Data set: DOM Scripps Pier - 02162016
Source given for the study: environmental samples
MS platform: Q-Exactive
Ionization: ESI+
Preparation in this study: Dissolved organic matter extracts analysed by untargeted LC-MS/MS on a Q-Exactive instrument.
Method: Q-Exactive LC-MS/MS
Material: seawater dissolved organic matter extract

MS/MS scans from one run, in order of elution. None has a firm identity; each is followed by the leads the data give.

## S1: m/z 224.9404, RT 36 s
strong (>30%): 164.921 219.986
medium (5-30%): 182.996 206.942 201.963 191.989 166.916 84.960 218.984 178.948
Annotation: Reads as inorganic or metal-containing ion. (p = 0.80)

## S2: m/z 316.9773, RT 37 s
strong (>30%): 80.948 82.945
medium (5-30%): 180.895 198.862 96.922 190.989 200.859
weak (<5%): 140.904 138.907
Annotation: Reads as inorganic or metal-containing ion. (p = 0.80)

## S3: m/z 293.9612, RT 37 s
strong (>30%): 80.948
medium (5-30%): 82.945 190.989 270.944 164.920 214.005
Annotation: Reads as inorganic or metal-containing ion. (p = 0.80)

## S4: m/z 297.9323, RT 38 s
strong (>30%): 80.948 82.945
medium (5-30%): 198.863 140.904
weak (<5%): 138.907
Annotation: Reads as inorganic or metal-containing ion. (p = 0.80)

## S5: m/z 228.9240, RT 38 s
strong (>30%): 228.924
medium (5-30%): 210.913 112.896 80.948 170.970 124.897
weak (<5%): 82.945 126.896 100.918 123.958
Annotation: Reads as inorganic or metal-containing ion. (p = 0.65)

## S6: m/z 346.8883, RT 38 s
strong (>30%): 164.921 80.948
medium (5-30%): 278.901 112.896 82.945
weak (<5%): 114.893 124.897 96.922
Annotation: Reads as inorganic or metal-containing ion. (p = 0.80)

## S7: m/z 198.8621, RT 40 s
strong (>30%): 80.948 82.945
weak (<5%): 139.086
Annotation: Reads as inorganic or metal-containing ion. (p = 0.80)

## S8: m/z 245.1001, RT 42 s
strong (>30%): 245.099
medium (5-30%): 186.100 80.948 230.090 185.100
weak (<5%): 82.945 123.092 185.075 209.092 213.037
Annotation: Fragments with one fitting formula: 123.092 C7H11N2+.

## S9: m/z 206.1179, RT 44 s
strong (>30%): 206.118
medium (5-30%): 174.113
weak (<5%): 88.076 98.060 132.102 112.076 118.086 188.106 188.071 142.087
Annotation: Best ion formula, uncertain: C12H16NO2+. (p = 0.88).
Peak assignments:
206.118 = C12H16NO2+ precursor
188.106 = C12H14NO+ (loss of H2O)
142.087 = C7H12NO2+ (loss of C5H4)
118.086 = C5H12NO2+ (loss of C7H4)
112.076 = C6H10NO+ (loss of C6H6O)
98.060 = C5H8NO+
88.076 = C4H10NO+

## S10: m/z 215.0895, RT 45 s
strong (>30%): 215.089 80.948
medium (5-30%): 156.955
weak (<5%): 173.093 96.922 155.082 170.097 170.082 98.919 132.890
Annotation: Best ion formula, uncertain: C8H16NaO5+. This spectrum alone may not be enough to confirm it.

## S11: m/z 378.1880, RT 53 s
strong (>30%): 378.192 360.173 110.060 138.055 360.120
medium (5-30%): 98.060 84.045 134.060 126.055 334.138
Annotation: Fragments with one fitting formula: 138.055 C7H8NO2+, 126.055 C6H8NO2+, 110.060 C6H8NO+, 98.060 C5H8NO+, 84.045 C4H6NO+.

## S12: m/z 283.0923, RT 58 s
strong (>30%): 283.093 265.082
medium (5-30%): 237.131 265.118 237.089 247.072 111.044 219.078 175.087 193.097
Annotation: C12H15N2O6+; most likely C12H14N2O6 as [M+H]+. No structure assigned. (p = 0.83).
Peak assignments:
283.093 = C12H15N2O6+ precursor
265.082 = C12H13N2O5+ (loss of H2O)
247.072 = C12H11N2O4+ (loss of 2 H2O)
193.097 = C10H13N2O2+ (loss of C2H2O4)
175.087 = C10H11N2O+
111.044 = C6H7O2+

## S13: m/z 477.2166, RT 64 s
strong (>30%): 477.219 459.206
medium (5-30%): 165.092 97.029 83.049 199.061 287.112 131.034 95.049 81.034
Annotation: Mass differences fit H2O to 459.206. Tentative formulas, best first: C22H39O7P2+ (96% of fragment height); C23H33N4O5S+ (95% of fragment height). Top candidate: [M+H]+ of C22H38O7P2. Assuming C22H39O7P2+: assigned ions: 459.206 C22H37O6P2+, 165.092 C10H13O2+, 131.034 C5H7O4+, 97.029 C5H5O2+, 95.049 C6H7O+, 83.049 C5H7O+, 81.034 C5H5O+.

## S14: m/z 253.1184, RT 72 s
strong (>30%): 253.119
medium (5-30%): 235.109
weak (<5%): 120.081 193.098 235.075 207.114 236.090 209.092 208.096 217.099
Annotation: Ion formula C12H17N2O4+; adduct and structure open.

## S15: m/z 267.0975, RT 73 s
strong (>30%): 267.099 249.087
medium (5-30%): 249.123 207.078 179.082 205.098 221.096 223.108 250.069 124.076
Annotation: Ion formula C12H15N2O5+; adduct and structure open.

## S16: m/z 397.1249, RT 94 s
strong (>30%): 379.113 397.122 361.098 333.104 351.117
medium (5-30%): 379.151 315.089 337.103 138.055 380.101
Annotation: Fragments with one fitting formula: 138.055 C7H8NO2+.

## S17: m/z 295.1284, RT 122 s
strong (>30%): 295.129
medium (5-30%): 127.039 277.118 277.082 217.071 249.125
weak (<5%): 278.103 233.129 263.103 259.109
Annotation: Best ion formula, uncertain: C14H19N2O5+. (p = 0.58).
Peak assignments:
295.129 = C14H19N2O5+ precursor
278.103 = C14H16NO5+ (loss of NH3)
277.118 = C14H17N2O4+ (loss of H2O)
263.103 = C13H15N2O4+ (loss of CH4O)
259.109 = C14H15N2O3+ (loss of 2 H2O)
233.129 = C13H17N2O2+ (loss of CH2O3)
127.039 = C6H7O3+

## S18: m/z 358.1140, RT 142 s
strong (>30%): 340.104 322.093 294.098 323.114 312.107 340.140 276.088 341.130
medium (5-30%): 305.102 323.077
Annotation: Mass differences fit H2O to 340.104, H2O + NH3 to 323.077, 2 H2O to 322.093, CH2O2 + H2O to 294.098. Tentative formulas, best first: C15H20NO9+ (61% of fragment height). Top candidate: [M+H]+ of C15H19NO9. Assuming C15H20NO9+: peaks explained: 340.104 C15H18NO8+, 323.077 C15H15O8+, 322.093 C15H16NO7+, 294.098 C14H16NO6+, 276.088 C14H14NO5+.

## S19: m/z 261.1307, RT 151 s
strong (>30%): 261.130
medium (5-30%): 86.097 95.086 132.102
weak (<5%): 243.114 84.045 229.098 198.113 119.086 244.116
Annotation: Fragments with one fitting formula: 132.102 C6H14NO2+, 119.086 C9H11+, 95.086 C7H11+, 86.097 C5H12N+, 84.045 C4H6NO+.

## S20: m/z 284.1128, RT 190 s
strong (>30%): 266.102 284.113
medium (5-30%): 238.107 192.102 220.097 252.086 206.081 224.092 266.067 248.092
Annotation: C13H18NO6+; most likely C13H17NO6 as [M+H]+. No structure assigned. (p = 0.83).
Peak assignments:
284.113 = C13H18NO6+ precursor
266.102 = C13H16NO5+ (loss of H2O)
248.092 = C13H14NO4+ (loss of 2 H2O)
238.107 = C12H16NO4+ (loss of CH2O2)
224.092 = C11H14NO4+ (loss of C2H4O2)
220.097 = C12H14NO3+ (loss of CH2O2 + H2O)
206.081 = C11H12NO3+ (loss of C2H6O3)
192.102 = C11H14NO2+ (loss of C2H4O4)

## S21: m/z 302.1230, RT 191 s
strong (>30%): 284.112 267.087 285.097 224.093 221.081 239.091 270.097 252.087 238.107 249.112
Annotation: Best ion formula, uncertain: C13H20NO7+. (p = 0.89).
Peak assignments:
285.097 = C13H17O7+ (loss of NH3)
270.097 = C12H16NO6+ (loss of CH4O)
267.087 = C13H15O6+ (loss of H2O + NH3)
252.087 = C12H14NO5+ (loss of CH6O2)
239.091 = C12H15O5+ (loss of CH5NO2)
238.107 = C12H16NO4+ (loss of CH2O2 + H2O)
224.093 = C11H14NO4+ (loss of C2H6O3)
221.081 = C12H13O4+ (loss of CH7NO3)

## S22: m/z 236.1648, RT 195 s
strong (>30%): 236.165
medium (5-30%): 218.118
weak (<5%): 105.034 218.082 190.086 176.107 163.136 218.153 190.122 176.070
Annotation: Ion formula C14H22NO2+; adduct and structure open.

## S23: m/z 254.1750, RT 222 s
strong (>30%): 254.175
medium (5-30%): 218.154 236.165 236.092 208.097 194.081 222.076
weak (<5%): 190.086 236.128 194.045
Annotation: Ion formula C14H24NO3+; adduct and structure open.

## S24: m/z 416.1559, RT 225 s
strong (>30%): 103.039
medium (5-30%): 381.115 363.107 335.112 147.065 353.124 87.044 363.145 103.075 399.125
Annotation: C18H26NO10+; most likely C18H22O10 as [M+NH4]+. No structure assigned. (p = 0.84).
Peak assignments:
363.107 = C18H19O8+ (loss of 2 H2O + NH3)
353.124 = C17H21O8+ (loss of CH5NO2)
335.112 = C17H19O7+ (loss of CH7NO3)
147.065 = C6H11O4+
103.075 = C5H11O2+
103.039 = C4H7O3+
87.044 = C4H7O2+

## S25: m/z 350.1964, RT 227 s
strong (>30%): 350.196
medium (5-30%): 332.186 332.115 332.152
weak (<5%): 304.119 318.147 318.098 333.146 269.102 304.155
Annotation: Mass differences fit H2O to 332.186, C2H6O to 304.155.

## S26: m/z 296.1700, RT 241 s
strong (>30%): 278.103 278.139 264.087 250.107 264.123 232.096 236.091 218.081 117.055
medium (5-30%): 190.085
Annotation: Fragments with one fitting formula: 117.055 C5H9O3+.

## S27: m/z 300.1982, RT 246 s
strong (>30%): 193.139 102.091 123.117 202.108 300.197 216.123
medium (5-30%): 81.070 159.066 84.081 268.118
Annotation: Fragments with one fitting formula: 123.117 C9H15+, 102.091 C5H12NO+, 84.081 C5H10N+, 81.070 C6H9+.

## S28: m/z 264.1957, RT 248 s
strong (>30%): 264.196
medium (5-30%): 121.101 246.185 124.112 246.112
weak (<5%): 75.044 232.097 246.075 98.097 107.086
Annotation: Best ion formula, uncertain: C16H26NO2+. (p = 0.89).
Peak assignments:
264.196 = C16H26NO2+ precursor
246.185 = C16H24NO+ (loss of H2O)
124.112 = C8H14N+
121.101 = C9H13+
107.086 = C8H11+
98.097 = C6H12N+
75.044 = C3H7O2+

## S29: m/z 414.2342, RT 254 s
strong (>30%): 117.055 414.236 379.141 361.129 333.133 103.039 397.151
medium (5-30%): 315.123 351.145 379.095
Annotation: Fragments with one fitting formula: 117.055 C5H9O3+, 103.039 C4H7O3+.

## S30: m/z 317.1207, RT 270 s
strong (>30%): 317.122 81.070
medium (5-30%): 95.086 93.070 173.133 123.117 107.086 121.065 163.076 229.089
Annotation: Tentative formulas, best first: C18H21O3S+ (100% of fragment height); C12H22NaO8+ (89% of fragment height). Assuming C18H21O3S+: assigned ions: 229.089 C11H17O3S+, 173.133 C13H17+, 163.076 C10H11O2+, 123.117 C9H15+, 121.065 C8H9O+, 107.086 C8H11+, 95.086 C7H11+, 93.070 C7H9+, 81.070 C6H9+.

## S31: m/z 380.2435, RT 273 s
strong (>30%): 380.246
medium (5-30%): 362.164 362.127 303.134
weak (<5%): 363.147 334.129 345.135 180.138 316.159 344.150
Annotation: Likely calcium adduct ion: CaC16H37N4O2Na+. (p = 0.57)

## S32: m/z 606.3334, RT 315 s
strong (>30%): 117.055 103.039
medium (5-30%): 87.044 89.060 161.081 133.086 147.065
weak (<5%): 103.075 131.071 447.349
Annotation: Likely COC(=O)COCCOCCOCCOCCOCCOCCOCCOCCOCCOCCOCC(=O)O (C25H48O15, [M+NH4]+). Class: Carboxylic acids and derivatives. (p = 0.71).
Ranked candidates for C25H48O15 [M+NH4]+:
COC(=O)COCCOCCOCCOCCOCCOCCOCCOCCOCCOCCOCC(=O)O: 71%
not listed: 29%
Peak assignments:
161.081 = C7H13O4+ (piece *CCOCCOCC(=O)OC)
147.065 = C6H11O4+
133.086 = C6H13O3+
117.055 = C5H9O3+ (piece *CCOCC(=O)OC)
103.075 = C5H11O2+
103.039 = C4H7O3+
89.060 = C4H9O2+
87.044 = C4H7O2+

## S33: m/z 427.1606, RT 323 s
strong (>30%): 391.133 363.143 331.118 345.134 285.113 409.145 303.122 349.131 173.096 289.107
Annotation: C20H27O10+; most likely C20H26O10 as [M+H]+. No structure assigned. (p = 0.94).
Peak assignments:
363.143 = C19H23O7+ (loss of CH2O2 + H2O)
345.134 = C19H21O6+ (loss of CH6O4)
331.118 = C18H19O6+ (loss of C2H8O4)
303.122 = C17H19O5+
289.107 = C16H17O5+
285.113 = C17H17O4+
173.096 = C12H13O+

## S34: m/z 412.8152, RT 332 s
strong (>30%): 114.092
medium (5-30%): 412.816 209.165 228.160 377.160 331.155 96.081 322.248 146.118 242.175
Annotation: Fragments with one fitting formula: 146.118 C7H16NO2+, 114.092 C6H12NO+, 96.081 C6H10N+.
